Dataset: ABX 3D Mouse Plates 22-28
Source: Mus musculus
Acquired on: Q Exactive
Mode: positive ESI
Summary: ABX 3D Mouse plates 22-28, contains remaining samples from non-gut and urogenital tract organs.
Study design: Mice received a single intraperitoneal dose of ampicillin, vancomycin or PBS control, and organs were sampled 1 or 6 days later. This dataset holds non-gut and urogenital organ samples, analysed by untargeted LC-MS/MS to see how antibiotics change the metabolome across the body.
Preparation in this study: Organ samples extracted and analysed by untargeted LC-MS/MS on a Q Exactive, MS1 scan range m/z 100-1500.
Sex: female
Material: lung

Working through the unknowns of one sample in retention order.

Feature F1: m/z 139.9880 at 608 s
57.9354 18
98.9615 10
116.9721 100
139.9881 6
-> Likely inorganic or metal-containing ion. Confidence 0.80.

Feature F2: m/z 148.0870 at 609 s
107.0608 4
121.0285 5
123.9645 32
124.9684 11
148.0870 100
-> Ion formula probably C8H10N3+. A better scan would help confirm this.

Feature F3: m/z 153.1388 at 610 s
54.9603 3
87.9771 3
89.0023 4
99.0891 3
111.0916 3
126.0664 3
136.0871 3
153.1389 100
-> Precursor loses C3H6 to 111.0916. Ion formula probably C9H17N2+. Another ion of the same compound would help confirm this.
